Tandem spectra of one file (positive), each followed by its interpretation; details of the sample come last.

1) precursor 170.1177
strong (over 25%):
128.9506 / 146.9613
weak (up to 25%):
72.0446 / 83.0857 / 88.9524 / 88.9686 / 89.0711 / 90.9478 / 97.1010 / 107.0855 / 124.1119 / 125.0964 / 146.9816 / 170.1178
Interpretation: The ion is C9H16NO2+. Much of the strong signal is not assigned to this ion. Elutes at 2.5 min.

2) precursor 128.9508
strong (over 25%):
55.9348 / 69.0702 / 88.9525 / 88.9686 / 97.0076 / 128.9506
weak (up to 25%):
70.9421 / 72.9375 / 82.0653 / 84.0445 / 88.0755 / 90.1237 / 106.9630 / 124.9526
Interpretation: Likely iron adduct ion: FeC2H3NO2+. Confidence 0.97. Elutes at 2.6 min.

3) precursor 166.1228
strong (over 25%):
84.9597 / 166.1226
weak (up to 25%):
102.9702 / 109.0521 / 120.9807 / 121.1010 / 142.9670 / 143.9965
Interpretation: Tentative composition C10H16NO+. Elutes at 2.6 min.

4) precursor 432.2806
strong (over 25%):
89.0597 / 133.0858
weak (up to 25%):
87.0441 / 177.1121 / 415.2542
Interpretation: Likely Nonaethylene glycol, OCCOCCOCCOCCOCCOCCOCCOCCOCCO (C18H38O10, [M+NH4]+). Confidence 0.88. Elutes at 2.6 min.
Ranked candidates for C18H38O10 [M+NH4]+: Nonaethylene glycol, OCCOCCOCCOCCOCCOCCOCCOCCOCCO, p=0.88; not listed, p=0.12
Assigned peaks: 415.2542 = C18H39O10+ (NH3 lost); 177.1121 = C8H17O4+; 133.0858 = C6H13O3+; 89.0597 = C4H9O2+; 87.0441 = C4H7O2+

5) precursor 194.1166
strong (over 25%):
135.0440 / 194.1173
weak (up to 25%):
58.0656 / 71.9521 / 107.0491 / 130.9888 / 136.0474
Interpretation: C11H16NO2+; most likely C11H16NO2 as [M]+. No structure assigned. Confidence 0.81. Elutes at 2.7 min.
Ranked candidates for C11H16NO2 [M]+: (4-carboxyphenyl)methyl-trimethylazanium, C[N+](C)(C)Cc1ccc(C(=O)O)cc1, p=0.48; (3-carboxyphenyl)methyl-trimethylazanium, C[N+](C)(C)Cc1cccc(C(=O)O)c1, p=0.03; not listed, p=0.49
Assigned peaks: 194.1173 = C11H16NO2+ (precursor); 135.0440 = C8H7O2+ (C3H9N lost); 107.0491 = C7H7O+ (C4H9NO lost); 58.0656 = C3H8N+ (C8H8O2 lost)

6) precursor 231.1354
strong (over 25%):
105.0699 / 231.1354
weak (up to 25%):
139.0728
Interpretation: [M+H]+ of C11H14N6; best candidate, uncertain: 2-N-[(2-methylphenyl)methyl]-1,3,5-triazine-2,4,6-triamine, Cc1ccccc1CNc1nc(N)nc(N)n1. Confidence 0.51. Elutes at 2.7 min.
Ranked candidates for C11H14N6 [M+H]+: 2-N-[(2-methylphenyl)methyl]-1,3,5-triazine-2,4,6-triamine, Cc1ccccc1CNc1nc(N)nc(N)n1, p=0.51; 2-N-[(4-methylphenyl)methyl]-1,3,5-triazine-2,4,6-triamine, Cc1ccc(CNc2nc(N)nc(N)n2)cc1, p=0.04; not listed, p=0.45

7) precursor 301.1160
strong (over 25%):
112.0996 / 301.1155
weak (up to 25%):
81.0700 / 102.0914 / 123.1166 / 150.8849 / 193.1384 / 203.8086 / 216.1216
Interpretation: Low-mass fragments fit 123.1166 C9H15+, 102.0914 C5H12NO+, 81.0700 C6H9+. Elutes at 2.7 min.

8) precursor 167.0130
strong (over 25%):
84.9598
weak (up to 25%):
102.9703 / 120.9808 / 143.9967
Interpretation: Likely inorganic or metal-containing ion. Confidence 0.80. Elutes at 2.7 min.

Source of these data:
Sample origin: Homo sapiens
Instrument: Q Exactive
This injection: clinical group: healthy baseline; time: Visit2; sampling clock time: 8:05; extract: methanol-water (4:1); method: C18 positive mode Q Exactive; material: blood plasma
Project: ONR Primary - Human-Plasma
